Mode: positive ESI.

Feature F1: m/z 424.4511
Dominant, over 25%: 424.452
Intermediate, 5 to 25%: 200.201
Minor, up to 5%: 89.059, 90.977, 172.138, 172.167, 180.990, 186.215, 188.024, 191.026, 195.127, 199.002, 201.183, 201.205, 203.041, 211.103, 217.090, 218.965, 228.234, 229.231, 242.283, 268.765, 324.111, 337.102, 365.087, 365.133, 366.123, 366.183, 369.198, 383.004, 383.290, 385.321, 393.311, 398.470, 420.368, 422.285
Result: Best ion formula, uncertain: C28H58NO+. Observed at 597 s.

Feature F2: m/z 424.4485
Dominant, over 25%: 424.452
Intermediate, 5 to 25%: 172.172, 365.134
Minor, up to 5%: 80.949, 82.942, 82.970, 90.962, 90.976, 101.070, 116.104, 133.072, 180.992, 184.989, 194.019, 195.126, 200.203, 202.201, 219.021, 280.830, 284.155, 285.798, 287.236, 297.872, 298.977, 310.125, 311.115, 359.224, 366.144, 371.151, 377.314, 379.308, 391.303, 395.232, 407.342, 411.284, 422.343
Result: Best ion formula, uncertain: C28H58NO+. This scan alone may not settle the call. Observed at 598 s.

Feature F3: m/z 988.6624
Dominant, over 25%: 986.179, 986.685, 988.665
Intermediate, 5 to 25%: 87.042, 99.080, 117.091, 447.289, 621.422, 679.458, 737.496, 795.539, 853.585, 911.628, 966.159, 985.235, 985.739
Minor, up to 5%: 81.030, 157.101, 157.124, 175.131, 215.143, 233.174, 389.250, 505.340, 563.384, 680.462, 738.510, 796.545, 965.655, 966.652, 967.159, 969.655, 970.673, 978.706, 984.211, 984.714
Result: By mass alone: 157.101 C12H13+, 117.091 C6H13O2+. No confident formula. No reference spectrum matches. Observed at 603 s.

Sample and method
Instrument: maXis
Sample metadata: run type: blank
Project: Danone fermentation study
Tags: fecal, fermentation, fermented foods
